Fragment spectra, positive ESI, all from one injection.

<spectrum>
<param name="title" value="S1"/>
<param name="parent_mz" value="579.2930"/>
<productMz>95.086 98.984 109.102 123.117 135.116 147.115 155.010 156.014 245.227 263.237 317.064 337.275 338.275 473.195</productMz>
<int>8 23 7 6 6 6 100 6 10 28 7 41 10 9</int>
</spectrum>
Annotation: Ion formula probably C27H48O11P+. Confidence 0.80. It comes off at 390 s.
Fragment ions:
337.275 C21H37O3+
317.064 C9H18O10P+
263.237 C18H31O+
245.227 C18H29+
155.010 C3H8O5P+
135.116 C10H15+
123.117 C9H15+
109.102 C8H13+
98.984 H4O4P+
95.086 C7H11+

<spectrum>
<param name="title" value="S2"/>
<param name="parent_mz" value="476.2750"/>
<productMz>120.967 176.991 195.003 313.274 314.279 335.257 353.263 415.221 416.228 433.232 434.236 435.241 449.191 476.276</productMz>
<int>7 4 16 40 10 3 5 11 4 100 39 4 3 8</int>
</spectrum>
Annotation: A weak lead: LPE 16:0, C21H44NO7P, [M+Na]+. Confidence 0.60. It comes off at 417 s.
Fragment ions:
476.276 C21H44NNaO7P+ precursor
433.232 C19H39NaO7P+
415.221 C19H37NaO6P+
313.274 C19H37O3+
195.003 C3H9NaO6P+

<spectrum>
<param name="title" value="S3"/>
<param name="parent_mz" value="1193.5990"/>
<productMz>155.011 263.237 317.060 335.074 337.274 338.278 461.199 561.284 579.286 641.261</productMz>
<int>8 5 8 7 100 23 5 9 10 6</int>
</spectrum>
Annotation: A weak lead: LPI 18:2, C27H49O12P, [2M+H]+. Another ion of the same compound would help confirm this. Confidence 0.63. It comes off at 392 s.
Fragment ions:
337.274 C21H37O3+
335.074 C9H20O11P+
263.237 C18H31O+
155.011 C3H8O5P+

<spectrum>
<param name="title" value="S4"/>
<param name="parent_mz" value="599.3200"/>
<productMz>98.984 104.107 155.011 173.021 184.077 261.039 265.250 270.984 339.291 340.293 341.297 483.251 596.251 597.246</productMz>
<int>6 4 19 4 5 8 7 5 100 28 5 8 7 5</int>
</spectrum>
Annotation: Ion formula C27H52O12P+; adduct and structure open. It comes off at 413 s.

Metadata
Source given for the study: food metagenome
Instrument: maXis
Study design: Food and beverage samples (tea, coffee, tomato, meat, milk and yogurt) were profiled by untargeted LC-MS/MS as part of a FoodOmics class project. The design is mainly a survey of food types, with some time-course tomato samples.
Material: tomato
Method: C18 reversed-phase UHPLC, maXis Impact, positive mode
Extract: ethanol
Project: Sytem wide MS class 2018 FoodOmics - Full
